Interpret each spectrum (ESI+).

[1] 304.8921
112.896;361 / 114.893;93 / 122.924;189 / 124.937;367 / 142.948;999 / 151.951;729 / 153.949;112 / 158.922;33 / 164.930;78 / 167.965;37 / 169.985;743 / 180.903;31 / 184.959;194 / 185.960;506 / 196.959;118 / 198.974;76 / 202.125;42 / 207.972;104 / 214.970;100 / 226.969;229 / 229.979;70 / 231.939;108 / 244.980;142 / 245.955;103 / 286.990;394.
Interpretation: Likely inorganic or metal-containing ion. (p = 0.80). Observed at 14 s.

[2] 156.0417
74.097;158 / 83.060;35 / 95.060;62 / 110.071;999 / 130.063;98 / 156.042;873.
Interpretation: Likely inorganic or metal-containing ion. A better scan would help confirm this. (p = 0.78). Observed at 14 s.

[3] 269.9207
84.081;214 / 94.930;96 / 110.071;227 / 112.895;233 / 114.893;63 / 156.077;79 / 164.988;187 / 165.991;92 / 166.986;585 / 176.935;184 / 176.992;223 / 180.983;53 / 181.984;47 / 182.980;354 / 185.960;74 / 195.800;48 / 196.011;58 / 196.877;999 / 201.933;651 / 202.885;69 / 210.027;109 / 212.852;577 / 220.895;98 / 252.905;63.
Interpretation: Likely inorganic or metal-containing ion. A better scan would help confirm this. (p = 0.75). Observed at 15 s.

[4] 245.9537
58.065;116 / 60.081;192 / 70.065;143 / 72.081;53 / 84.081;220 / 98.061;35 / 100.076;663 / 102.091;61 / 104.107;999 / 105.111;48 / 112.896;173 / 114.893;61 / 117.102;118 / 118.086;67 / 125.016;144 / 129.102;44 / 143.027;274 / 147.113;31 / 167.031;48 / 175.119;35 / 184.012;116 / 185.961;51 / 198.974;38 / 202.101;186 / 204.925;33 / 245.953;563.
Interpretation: Unknown. Observed at 15 s.

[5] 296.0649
86.096;161 [C5H12N+] / 102.055;34 / 104.107;999 [C5H14NO+ choline] / 236.992;277 [C5H11KO6P+ (piece *CCOP(=O)([O-])OCC(O)CO)] / 296.065;268 [C8H20KNO6P+ (precursor)].
Interpretation: [M+K]+ of C8H20NO6P, probably Glycero-3-phosphocholine, C[N+](C)(C)CCOP(=O)([O-])OCC(O)CO. Likely class: Glycerophospholipids. (p = 0.87). Observed at 16 s.
Candidates for C8H20NO6P [M+K]+, with the chance of each: Glycero-3-phosphocholine, C[N+](C)(C)CCOP(=O)([O-])OCC(O)CO 87% | other 13%

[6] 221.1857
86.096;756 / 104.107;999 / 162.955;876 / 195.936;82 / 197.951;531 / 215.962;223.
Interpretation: By mass alone: 104.107 C5H14NO+, 86.096 C5H12N+. Observed at 16 s.

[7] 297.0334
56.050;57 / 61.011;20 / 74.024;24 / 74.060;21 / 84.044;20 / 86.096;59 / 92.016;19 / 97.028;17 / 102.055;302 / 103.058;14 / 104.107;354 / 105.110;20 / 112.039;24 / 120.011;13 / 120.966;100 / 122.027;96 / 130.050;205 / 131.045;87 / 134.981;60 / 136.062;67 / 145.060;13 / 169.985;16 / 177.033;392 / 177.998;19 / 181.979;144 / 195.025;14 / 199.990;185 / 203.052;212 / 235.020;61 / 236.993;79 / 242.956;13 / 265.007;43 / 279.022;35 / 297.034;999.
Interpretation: Precursor loses CH4O to 265.007, C6H10O5 to 134.981. By mass alone: 130.050 C5H8NO3+, 112.039 C5H6NO2+, 102.055 C4H8NO2+, 86.096 C5H12N+, 74.060 C3H8NO+, 74.024 C2H4NO2+, 56.050 C3H6N+. Observed at 18 s.

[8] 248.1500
60.081;137 [C3H10N+] / 85.028;999 [C4H5O2+] / 87.044;44 [C4H7O2+] / 103.039;159 [C4H7O3+] / 144.102;39 / 145.049;38 / 150.055;83 [C8H8NO2+] / 189.075;121 [C8H13O5+] / 248.149;503 [C11H22NO5+ (precursor)].
Interpretation: Likely the lipid CAR 4:0;O (C11H21NO5, [M+H]+). (p = 0.71). Observed at 19 s.

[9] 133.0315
57.034;45 [C3H5O+] / 58.995;64 [C2H3S+] / 61.011;550 [C2H5S+] / 74.990;33 / 75.026;50 [C3H7S+] / 77.006;32 / 85.011;65 [C4H5S+] / 85.028;133 [C4H5O2+] / 87.026;999 [C4H7S+] / 87.055;30 / 90.055;843 / 91.058;56 / 102.091;35 / 105.000;60 [C3H5O2S+] / 105.037;57 [C4H9OS+] / 133.032;475 [C5H9O2S+ (precursor)].
Interpretation: [M+H]+ of C5H8O2S; best candidate, uncertain: 3-methylsulfanyloxolan-2-one, CSC1CCOC1=O. (p = 0.57). Observed at 19 s.
Candidates for C5H8O2S [M+H]+, with the chance of each: 3-methylsulfanyloxolan-2-one, CSC1CCOC1=O 57% | other 43%

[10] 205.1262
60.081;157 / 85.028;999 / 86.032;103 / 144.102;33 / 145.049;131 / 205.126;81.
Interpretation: Composition C9H18NO4+; not identified further. Likely class: Carboxylic acids and derivatives. What was isolated is the M+1 isotope of that ion. (p = 0.98). Observed at 21 s.

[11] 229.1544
58.066;18 [C3H8N+] / 60.081;99 [C3H10N+] / 70.065;121 [C4H8N+] / 72.081;24 [C4H10N+] / 84.044;17 [C4H6NO+] / 86.096;19 [C5H12N+] / 114.055;14 [C5H8NO2+] / 114.066;15 / 116.070;13 [C5H10NO2+] / 124.075;19 [C7H10NO+] / 127.032;214 / 142.086;172 [C7H12NO2+] / 159.076;9 [C6H11N2O3+] / 170.081;12 [C8H12NO3+] / 172.952;10 / 183.113;16 [C9H15N2O2+] / 184.108;12 / 186.106;101 / 229.154;999 [C11H21N2O3+ (precursor)].
Interpretation: Composition C11H21N2O3+; not identified further. A better scan would help confirm this. (p = 0.97). Observed at 22 s.
Candidates for C11H20N2O3 [M]+, with the chance of each: Tmap, CC(C(=O)N1CCCC1C(=O)[O-])[N+](C)(C)C 25% | other 75%

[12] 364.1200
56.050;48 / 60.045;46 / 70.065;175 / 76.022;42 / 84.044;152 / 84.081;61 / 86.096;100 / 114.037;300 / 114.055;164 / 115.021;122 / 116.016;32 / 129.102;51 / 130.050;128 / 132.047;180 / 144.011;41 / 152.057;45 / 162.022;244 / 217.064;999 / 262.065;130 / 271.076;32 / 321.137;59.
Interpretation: Formula candidates: C18H22NO5S+ (90% of fragment height). Top candidate: [M+H]+ of C18H21NO5S. Assuming C18H22NO5S+: fragment formulas: 217.064 C16H9O+, 162.022 C5H8NO3S+, 144.011 C5H6NO2S+, 132.047 C5H10NOS+, 130.050 C5H8NO3+, 115.021 C5H7OS+, 114.055 C5H8NO2+, 114.037 C5H8NS+, 86.096 C5H12N+, 84.081 C5H10N+, 84.044 C4H6NO+, 76.022 C2H6NS+, 70.065 C4H8N+, 60.045 C2H6NO+, 56.050 C3H6N+. Observed at 23 s.

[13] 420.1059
72.081;58 [C4H10N+] / 76.022;493 [C2H6NS+] / 84.044;127 [C4H6NO+] / 86.096;40 / 104.107;31 / 110.071;36 / 113.023;180 [C5H5O3+] / 116.017;73 [C4H6NOS+] / 130.050;61 [C5H8NO3+] / 144.012;118 [C5H6NO2S+] / 162.022;614 [C5H8NO3S+] / 170.027;45 [C7H8NO2S+] / 179.048;999 / 194.119;36 / 233.058;230 [C8H13N2O4S+] / 288.942;34 / 291.064;35 / 308.090;132 [C10H18N3O6S+].
Interpretation: C15H22N3O9S+; most likely C15H21N3O9S as [M+H]+. No structure assigned. Likely class: Carboxylic acids and derivatives. (p = 0.90). Observed at 23 s.

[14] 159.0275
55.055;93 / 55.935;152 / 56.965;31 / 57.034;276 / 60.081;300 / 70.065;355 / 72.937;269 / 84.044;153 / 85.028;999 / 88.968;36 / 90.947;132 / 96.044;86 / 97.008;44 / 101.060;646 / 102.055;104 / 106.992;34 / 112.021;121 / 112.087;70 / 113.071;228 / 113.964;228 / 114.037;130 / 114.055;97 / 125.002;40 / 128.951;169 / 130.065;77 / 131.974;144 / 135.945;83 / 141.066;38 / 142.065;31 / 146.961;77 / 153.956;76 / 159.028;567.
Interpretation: Likely inorganic or metal-containing ion. A better scan would help confirm this. (p = 0.78). Observed at 24 s.

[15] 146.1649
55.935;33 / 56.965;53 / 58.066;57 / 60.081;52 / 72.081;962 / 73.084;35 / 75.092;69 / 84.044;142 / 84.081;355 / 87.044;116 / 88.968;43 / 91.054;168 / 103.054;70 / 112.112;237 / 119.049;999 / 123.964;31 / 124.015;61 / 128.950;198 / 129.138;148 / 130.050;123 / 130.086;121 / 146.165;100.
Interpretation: [M+H]+ of C7H19N3, probably spermidine, NCCCCNCCCN. Much of the strong signal is not assigned to this ion. Observed at 24 s.

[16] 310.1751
70.065;701 [C4H8N+] / 78.017;90 / 84.044;34 / 84.081;36 / 98.060;197 [C5H8NO+] / 116.070;213 [C5H10NO2+] / 126.055;234 [C6H8NO2+] / 164.018;71 / 195.113;166 [C10H15N2O2+] / 213.123;999 [C10H17N2O3+] / 214.126;58 / 310.175;361 [C15H24N3O4+ (precursor)].
Interpretation: [M+H]+ of C15H23N3O4; probably Pro-Pro-Pro, O=C(O)C1CCCN1C(=O)C1CCCN1C(=O)C1CCCN1 or a near isomer. Likely class: Polypeptides. (p = 0.78). Observed at 24 s.
Candidates for C15H23N3O4 [M+H]+, with the chance of each: Pro-Pro-Pro, O=C(O)C1CCCN1C(=O)C1CCCN1C(=O)C1CCCN1 78% | other 22%

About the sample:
Source: Mus musculus
Mass spectrometer: Q Exactive
Study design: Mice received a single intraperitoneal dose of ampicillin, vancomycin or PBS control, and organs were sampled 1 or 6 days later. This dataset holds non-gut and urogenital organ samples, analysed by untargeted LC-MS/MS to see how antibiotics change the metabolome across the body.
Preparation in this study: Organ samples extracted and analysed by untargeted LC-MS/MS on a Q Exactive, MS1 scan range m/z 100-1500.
Sample metadata: material: lung; sex: female
Project: ABX 3D Mouse Plates 22-28
Repository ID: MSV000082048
